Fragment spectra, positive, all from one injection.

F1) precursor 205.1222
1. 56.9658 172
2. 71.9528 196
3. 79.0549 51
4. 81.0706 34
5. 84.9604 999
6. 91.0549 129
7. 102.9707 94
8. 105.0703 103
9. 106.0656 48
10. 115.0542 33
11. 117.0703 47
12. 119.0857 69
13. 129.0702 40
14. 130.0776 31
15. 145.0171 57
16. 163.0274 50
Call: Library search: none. Formula: undetermined. By mass alone: 105.0703 C8H9+, 91.0549 C7H7+, 79.0549 C6H7+. RT 6.2 min.

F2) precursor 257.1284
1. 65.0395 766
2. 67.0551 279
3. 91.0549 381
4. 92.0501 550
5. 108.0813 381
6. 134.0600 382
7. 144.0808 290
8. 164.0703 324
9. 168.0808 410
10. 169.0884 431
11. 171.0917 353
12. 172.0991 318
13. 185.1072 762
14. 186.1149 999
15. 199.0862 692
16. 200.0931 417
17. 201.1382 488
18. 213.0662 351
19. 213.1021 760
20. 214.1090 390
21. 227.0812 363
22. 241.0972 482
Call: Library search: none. Formula: undetermined. By mass alone: 108.0813 C7H10N+, 92.0501 C6H6N+, 91.0549 C7H7+, 67.0551 C5H7+. Possible markers: 91.0549 (benzyl or tropylium). RT 6.2 min.

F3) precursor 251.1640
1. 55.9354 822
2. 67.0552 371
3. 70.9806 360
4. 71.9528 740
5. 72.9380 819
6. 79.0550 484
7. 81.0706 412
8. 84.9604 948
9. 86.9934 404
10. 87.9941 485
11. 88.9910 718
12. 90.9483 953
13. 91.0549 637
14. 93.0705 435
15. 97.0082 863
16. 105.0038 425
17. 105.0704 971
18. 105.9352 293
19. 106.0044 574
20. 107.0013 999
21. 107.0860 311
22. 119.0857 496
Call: Ion C15H23O3+, likely [M+H]+ of C15H22O3; structure open. Much of the strong signal is not assigned to this ion. RT 6.3 min.

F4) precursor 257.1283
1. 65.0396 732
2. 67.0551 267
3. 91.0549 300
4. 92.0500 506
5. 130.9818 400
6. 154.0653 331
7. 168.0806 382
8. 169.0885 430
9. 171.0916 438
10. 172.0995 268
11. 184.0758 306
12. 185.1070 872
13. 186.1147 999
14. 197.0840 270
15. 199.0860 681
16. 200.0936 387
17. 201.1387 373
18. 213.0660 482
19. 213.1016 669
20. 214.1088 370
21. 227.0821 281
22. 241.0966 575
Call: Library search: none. Formula: undetermined. By mass alone: 92.0500 C6H6N+, 91.0549 C7H7+, 67.0551 C5H7+. Possible markers: 91.0549 (benzyl or tropylium). RT 6.4 min.

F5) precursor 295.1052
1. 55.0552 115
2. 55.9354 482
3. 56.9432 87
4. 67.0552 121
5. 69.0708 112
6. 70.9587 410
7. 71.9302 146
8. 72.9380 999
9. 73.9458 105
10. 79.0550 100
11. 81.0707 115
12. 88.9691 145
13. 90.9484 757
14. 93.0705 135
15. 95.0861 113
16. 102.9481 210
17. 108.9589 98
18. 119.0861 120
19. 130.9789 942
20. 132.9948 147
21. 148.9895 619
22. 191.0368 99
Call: Best ion formula, uncertain: C15H16N2NaO3+. Another ion of the same compound would help confirm this. Much of the strong signal is not assigned to this ion. RT 6.2 min.

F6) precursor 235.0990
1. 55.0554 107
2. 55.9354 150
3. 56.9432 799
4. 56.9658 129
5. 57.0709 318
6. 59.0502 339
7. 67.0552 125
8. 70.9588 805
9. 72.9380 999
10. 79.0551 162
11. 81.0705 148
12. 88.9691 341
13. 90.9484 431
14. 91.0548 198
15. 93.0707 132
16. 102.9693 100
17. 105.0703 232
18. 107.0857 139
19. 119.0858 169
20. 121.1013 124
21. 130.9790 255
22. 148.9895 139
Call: Probably not a sample metabolite as such: iron adduct ion, FeC9H23O3+. RT 6.3 min.

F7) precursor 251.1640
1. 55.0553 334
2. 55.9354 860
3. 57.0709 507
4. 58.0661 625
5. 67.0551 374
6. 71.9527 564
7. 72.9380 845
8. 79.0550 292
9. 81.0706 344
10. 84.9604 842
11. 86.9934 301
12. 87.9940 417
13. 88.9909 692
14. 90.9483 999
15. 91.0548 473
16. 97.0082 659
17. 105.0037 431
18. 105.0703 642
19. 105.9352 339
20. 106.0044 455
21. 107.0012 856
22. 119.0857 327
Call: Ion C15H23O3+, likely [M+H]+ of C15H22O3; structure open. Much of the strong signal is not assigned to this ion. RT 6.2 min.

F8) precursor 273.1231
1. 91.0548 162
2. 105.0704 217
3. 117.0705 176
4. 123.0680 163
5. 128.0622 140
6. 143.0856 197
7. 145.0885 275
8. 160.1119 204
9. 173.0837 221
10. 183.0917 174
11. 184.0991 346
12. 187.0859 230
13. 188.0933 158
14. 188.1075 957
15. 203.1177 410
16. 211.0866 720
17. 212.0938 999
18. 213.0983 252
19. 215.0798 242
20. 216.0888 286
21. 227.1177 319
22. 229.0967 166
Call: Best ion formula, uncertain: C15H17N2O3+. RT 6.1 min.

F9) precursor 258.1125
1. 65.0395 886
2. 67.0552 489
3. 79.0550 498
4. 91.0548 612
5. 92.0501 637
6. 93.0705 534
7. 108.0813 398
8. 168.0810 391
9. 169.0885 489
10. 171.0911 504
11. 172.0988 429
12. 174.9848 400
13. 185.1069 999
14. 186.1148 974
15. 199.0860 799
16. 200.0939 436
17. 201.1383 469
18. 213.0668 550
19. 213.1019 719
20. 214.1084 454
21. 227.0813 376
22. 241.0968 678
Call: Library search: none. Formula: undetermined. By mass alone: 108.0813 C7H10N+, 93.0705 C7H9+, 92.0501 C6H6N+, 91.0548 C7H7+, 79.0550 C6H7+, 65.0395 C5H5+. Possible markers: 91.0548 (benzyl or tropylium). RT 6.4 min.

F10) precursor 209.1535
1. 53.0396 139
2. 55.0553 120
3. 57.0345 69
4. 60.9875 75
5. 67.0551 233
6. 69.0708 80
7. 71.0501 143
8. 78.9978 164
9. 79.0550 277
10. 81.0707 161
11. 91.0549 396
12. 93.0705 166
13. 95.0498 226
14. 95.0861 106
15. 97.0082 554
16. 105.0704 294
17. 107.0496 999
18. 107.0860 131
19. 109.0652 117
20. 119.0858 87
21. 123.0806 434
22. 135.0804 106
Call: Ion C13H21O2+, likely [M+H]+ of C13H20O2; structure open. RT 6.4 min.
Peaks:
135.0804: C9H11O+ (C4H10O lost)
123.0806: C8H11O+ (C5H10O lost)
119.0858: C9H11+ (C4H10O2 lost)
109.0652: C7H9O+
107.0860: C8H11+
107.0496: C7H7O+
105.0704: C8H9+
95.0861: C7H11+
95.0498: C6H7O+
93.0705: C7H9+
91.0549: C7H7+
81.0707: C6H9+
79.0550: C6H7+
71.0501: C4H7O+
69.0708: C5H9+
67.0551: C5H7+
57.0345: C3H5O+
55.0553: C4H7+
53.0396: C4H5+

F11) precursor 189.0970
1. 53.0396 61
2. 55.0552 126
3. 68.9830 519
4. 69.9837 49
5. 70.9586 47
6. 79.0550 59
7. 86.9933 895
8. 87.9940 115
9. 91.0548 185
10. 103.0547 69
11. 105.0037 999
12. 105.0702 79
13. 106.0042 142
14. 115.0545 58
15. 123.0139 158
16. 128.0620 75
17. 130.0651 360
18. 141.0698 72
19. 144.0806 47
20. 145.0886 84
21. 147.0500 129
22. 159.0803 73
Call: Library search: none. Formula: undetermined. Neutral losses: C3H6 to 147.0500. RT 6.2 min.

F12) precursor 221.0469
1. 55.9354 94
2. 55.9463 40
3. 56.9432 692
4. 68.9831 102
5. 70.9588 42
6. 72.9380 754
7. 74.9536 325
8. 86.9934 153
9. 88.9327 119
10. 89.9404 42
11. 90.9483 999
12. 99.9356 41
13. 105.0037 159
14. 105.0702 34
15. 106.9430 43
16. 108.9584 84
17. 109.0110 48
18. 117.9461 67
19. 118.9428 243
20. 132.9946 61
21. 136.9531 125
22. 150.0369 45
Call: Likely inorganic or metal-containing ion. RT 6.2 min.

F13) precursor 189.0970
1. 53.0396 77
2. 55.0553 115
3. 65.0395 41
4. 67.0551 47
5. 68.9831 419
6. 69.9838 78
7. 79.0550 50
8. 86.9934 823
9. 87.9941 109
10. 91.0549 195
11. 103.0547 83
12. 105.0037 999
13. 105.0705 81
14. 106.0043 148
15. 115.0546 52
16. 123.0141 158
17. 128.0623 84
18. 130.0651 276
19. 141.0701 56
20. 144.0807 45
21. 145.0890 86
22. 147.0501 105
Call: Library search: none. Formula: undetermined. Neutral losses: C3H6 to 147.0501. RT 6.3 min.

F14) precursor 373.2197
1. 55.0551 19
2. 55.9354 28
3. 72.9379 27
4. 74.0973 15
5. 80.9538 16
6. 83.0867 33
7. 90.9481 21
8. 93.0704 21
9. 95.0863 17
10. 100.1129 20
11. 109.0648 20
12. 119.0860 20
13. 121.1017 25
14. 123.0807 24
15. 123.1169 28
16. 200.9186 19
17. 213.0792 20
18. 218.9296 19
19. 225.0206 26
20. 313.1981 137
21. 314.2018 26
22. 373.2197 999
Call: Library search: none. Formula: undetermined. By mass alone: 123.0807 C8H11O+, 121.1017 C9H13+, 119.0860 C9H11+, 100.1129 C6H14N+, 95.0863 C7H11+, 93.0704 C7H9+, 74.0973 C4H12N+. RT 6.1 min.

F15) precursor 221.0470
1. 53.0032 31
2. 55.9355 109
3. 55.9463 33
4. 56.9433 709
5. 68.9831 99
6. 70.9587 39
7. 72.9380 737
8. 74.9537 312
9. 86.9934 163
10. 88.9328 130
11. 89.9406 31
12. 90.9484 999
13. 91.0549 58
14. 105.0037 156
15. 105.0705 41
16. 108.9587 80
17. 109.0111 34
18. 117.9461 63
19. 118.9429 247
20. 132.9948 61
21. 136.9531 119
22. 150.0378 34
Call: Likely inorganic or metal-containing ion. RT 6.3 min.

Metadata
Sample origin: Desmonostoc muscorum
Mass spectrometer: Q Exactive Focus
Preparation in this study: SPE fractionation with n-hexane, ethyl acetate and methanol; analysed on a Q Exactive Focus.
Study design: Solid-phase extraction fractions of increasing polarity (n-hexane, ethyl acetate, methanol) from the cyanobacterium Desmonostoc muscorum LEGE 12446 were analysed by LC-MS/MS for natural products.
Sample metadata: material: cyanobacterial biomass extract; strain: LEGE 12446; method: Q Exactive Focus
Dataset: Desmonostoc muscorum LEGE 12446
MassIVE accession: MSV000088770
